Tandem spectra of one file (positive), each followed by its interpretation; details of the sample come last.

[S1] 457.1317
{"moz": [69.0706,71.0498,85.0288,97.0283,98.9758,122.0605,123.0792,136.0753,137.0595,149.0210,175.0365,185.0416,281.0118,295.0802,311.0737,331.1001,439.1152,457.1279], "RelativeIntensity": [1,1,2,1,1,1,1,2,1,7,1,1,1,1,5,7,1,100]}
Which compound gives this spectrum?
Losses from the precursor: C6H10O4 to 311.0737, C6H10O5 to 295.0802. By mass alone: 122.0605 C7H8NO+, 97.0283 C5H5O2+, 85.0288 C4H5O2+, 71.0498 C4H7O+. Energy setting: 27.5.

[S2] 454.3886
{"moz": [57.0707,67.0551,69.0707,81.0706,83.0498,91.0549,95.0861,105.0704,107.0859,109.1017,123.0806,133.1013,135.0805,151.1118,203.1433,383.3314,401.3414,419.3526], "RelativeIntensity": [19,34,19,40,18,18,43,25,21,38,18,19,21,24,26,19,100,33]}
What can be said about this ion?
Best ion formula, uncertain: C27H52NO4+. Energy setting: 27.5.
Peak assignments: 57.0707 = C4H9+; 67.0551 = C5H7+; 69.0707 = C5H9+; 81.0706 = C6H9+; 83.0498 = C5H7O+; 91.0549 = C7H7+; 95.0861 = C7H11+; 105.0704 = C8H9+; 107.0859 = C8H11+; 109.1017 = C8H13+; 123.0806 = C8H11O+; 133.1013 = C10H13+; 135.0805 = C9H11O+; 151.1118 = C10H15O+; 203.1433 = C14H19O+; 383.3314 = C27H43O+; 401.3414 = C27H45O2+; 419.3526 = C27H47O3+

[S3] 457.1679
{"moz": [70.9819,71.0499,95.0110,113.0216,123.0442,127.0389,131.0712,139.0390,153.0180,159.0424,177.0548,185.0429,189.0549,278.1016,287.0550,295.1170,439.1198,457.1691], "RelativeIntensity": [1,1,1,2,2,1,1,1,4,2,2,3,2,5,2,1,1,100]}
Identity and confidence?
By mass alone: 139.0390 C7H7O3+, 127.0389 C6H7O3+, 123.0442 C7H7O2+. Energy setting: 27.5.

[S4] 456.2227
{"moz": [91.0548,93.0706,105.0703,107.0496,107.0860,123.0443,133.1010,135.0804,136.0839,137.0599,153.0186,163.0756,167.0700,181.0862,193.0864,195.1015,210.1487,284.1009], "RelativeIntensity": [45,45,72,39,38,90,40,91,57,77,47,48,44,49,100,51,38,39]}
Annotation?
Best ion formula, uncertain: C22H34NO9+. Energy setting: 27.5.
Peak assignments: 91.0548 = C7H7+; 93.0706 = C7H9+; 105.0703 = C8H9+; 107.0496 = C7H7O+; 107.0860 = C8H11+; 123.0443 = C7H7O2+; 133.1010 = C10H13+; 135.0804 = C9H11O+; 137.0599 = C8H9O2+; 153.0186 = C7H5O4+; 163.0756 = C10H11O2+; 167.0700 = C9H11O3+; 181.0862 = C10H13O3+; 193.0864 = C11H13O3+; 195.1015 = C11H15O3+; 210.1487 = C12H20NO2+

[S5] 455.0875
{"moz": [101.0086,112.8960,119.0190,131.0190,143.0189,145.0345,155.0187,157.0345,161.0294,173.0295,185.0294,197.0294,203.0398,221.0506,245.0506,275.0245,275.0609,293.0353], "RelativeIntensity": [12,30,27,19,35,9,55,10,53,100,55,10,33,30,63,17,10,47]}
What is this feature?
Losses from the precursor: C6H10O5 to 293.0353, C6H12O6 to 275.0245. Energy setting: 27.5.

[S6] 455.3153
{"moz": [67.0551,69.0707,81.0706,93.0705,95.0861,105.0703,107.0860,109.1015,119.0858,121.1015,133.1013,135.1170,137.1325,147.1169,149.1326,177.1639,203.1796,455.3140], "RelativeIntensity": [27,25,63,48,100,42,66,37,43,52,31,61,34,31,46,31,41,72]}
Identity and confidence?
Best ion formula, uncertain: C27H44NaO4+. Energy setting: 27.5.
Peak assignments: 67.0551 = C5H7+; 69.0707 = C5H9+; 81.0706 = C6H9+; 93.0705 = C7H9+; 95.0861 = C7H11+; 105.0703 = C8H9+; 107.0860 = C8H11+; 109.1015 = C8H13+; 119.0858 = C9H11+; 121.1015 = C9H13+; 133.1013 = C10H13+; 135.1170 = C10H15+; 137.1325 = C10H17+; 147.1169 = C11H15+; 149.1326 = C11H17+; 177.1639 = C13H21+; 203.1796 = C15H23+; 455.3140 = C27H44NaO4+ precursor

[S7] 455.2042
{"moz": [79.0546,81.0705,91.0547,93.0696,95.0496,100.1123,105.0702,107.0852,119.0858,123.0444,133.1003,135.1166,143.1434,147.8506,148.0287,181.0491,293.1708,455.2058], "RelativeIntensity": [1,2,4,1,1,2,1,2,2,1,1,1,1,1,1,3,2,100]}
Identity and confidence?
Best ion formula, uncertain: C24H32NaO7+. Energy setting: 27.5.
Peak assignments: 79.0546 = C6H7+; 81.0705 = C6H9+; 91.0547 = C7H7+; 93.0696 = C7H9+; 95.0496 = C6H7O+; 105.0702 = C8H9+; 107.0852 = C8H11+; 119.0858 = C9H11+; 123.0444 = C7H7O2+; 135.1166 = C10H15+; 143.1434 = C9H19O+; 181.0491 = C9H9O4+; 455.2058 = C24H32NaO7+ precursor

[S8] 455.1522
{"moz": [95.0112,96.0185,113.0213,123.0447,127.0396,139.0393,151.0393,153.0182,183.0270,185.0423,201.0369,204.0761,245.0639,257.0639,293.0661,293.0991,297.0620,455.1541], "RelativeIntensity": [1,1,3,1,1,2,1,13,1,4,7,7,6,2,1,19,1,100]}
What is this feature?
Best ion formula, uncertain: C19H28NaO11+. Energy setting: 27.5.
Peak assignments: 95.0112 = C3H4NaO2+; 113.0213 = C3H6NaO3+; 123.0447 = C7H7O2+; 127.0396 = C6H7O3+; 139.0393 = C7H7O3+; 151.0393 = C8H7O3+; 153.0182 = C7H5O4+; 183.0270 = C6H8NaO5+; 185.0423 = C6H10NaO5+; 201.0369 = C6H10NaO6+; 204.0761 = C10H13NaO3+•; 245.0639 = C8H14NaO7+; 257.0639 = C9H14NaO7+; 293.0991 = C13H18NaO6+; 297.0620 = C13H13O8+; 455.1541 = C19H28NaO11+ precursor

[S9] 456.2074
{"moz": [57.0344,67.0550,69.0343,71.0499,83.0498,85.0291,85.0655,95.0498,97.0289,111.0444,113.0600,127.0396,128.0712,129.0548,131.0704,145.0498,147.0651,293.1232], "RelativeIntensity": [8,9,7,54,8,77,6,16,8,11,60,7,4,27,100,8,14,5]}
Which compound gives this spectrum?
C18H34NO12+; most likely C18H30O12 as [M+NH4]+. No structure assigned. Energy setting: 27.5.
Peak assignments: 57.0344 = C3H5O+; 67.0550 = C5H7+; 69.0343 = C4H5O+; 71.0499 = C4H7O+; 83.0498 = C5H7O+; 85.0291 = C4H5O2+; 85.0655 = C5H9O+; 95.0498 = C6H7O+; 97.0289 = C5H5O2+; 111.0444 = C6H7O2+; 113.0600 = C6H9O2+; 127.0396 = C6H7O3+; 129.0548 = C6H9O3+; 131.0704 = C6H11O3+; 145.0498 = C6H9O4+; 147.0651 = C6H11O4+; 293.1232 = C12H21O8+

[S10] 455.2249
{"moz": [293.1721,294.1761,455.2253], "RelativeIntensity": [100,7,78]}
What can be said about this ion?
Best ion formula, uncertain: C21H36NaO9+. Energy setting: 27.5.
Peak assignments: 293.1721 = C15H26NaO4+; 455.2253 = C21H36NaO9+ precursor

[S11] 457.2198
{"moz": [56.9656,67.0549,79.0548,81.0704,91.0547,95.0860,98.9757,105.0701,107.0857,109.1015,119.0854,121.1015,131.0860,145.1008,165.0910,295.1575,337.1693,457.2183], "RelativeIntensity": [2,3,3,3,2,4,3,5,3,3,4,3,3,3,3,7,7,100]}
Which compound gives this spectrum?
Best ion formula, uncertain: C24H34NaO7+. Energy setting: 27.5.
Peak assignments: 67.0549 = C5H7+; 79.0548 = C6H7+; 81.0704 = C6H9+; 91.0547 = C7H7+; 95.0860 = C7H11+; 105.0701 = C8H9+; 107.0857 = C8H11+; 109.1015 = C8H13+; 119.0854 = C9H11+; 121.1015 = C9H13+; 131.0860 = C10H11+; 145.1008 = C11H13+; 165.0910 = C10H13O2+; 457.2183 = C24H34NaO7+ precursor

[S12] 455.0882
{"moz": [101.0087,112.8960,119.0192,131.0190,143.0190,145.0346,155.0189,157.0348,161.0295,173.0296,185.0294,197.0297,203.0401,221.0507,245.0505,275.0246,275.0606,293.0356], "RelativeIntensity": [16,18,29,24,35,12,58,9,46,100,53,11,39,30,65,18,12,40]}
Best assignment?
Losses from the precursor: C6H10O5 to 293.0356, C6H12O6 to 275.0246. Candidate ion formulas, none certain: C20H20N2NaO7S+ 0.21. Energy setting: 27.5.

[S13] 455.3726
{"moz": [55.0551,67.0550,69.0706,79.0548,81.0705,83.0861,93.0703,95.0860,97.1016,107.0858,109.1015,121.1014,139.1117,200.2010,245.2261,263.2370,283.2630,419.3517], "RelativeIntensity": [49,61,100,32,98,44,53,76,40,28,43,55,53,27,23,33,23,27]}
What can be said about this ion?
Losses from the precursor: 2 H2O to 419.3517. By mass alone: 139.1117 C9H15O+, 121.1014 C9H13+, 109.1015 C8H13+, 107.0858 C8H11+, 97.1016 C7H13+, 95.0860 C7H11+, 93.0703 C7H9+, 83.0861 C6H11+, 81.0705 C6H9+, 79.0548 C6H7+. Energy setting: 27.5.

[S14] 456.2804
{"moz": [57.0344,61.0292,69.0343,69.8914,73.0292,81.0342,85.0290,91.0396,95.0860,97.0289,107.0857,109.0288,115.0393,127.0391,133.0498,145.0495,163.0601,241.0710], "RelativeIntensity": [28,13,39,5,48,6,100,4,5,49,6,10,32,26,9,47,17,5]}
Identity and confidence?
[M+NH4]+ of C20H38O10; a weak lead is CCCCCCCCOC1OC(COC2OC(C)C(O)C(O)C2O)C(O)C(O)C1O or something close to it. Energy setting: 27.5.
Peak assignments: 57.0344 = C3H5O+; 61.0292 = C2H5O2+; 69.0343 = C4H5O+; 73.0292 = C3H5O2+; 81.0342 = C5H5O+; 85.0290 = C4H5O2+; 91.0396 = C3H7O3+; 95.0860 = C7H11+; 97.0289 = C5H5O2+; 107.0857 = C8H11+; 109.0288 = C6H5O2+; 115.0393 = C5H7O3+; 127.0391 = C6H7O3+; 133.0498 = C5H9O4+; 145.0495 = C6H9O4+; 163.0601 = C6H11O5+; 241.0710 = C11H13O6+

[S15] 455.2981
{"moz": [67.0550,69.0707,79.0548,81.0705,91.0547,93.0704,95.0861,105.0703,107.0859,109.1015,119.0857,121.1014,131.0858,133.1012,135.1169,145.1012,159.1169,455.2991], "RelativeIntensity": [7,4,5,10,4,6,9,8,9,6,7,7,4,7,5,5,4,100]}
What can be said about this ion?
By mass alone: 159.1169 C12H15+, 145.1012 C11H13+, 135.1169 C10H15+, 133.1012 C10H13+, 131.0858 C10H11+, 121.1014 C9H13+, 119.0857 C9H11+, 109.1015 C8H13+, 107.0859 C8H11+, 105.0703 C8H9+, 95.0861 C7H11+, 93.0704 C7H9+, 91.0547 C7H7+, 81.0705 C6H9+, 79.0548 C6H7+. Often a marker: 91.0547 (benzyl or tropylium); isomers are possible. Candidate ion formulas, none certain: C23H44NaO7+ 0.18. Energy setting: 27.5.

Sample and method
Organism listed for the study: Callistemon rigidus
Instrument: Q Exactive
Title: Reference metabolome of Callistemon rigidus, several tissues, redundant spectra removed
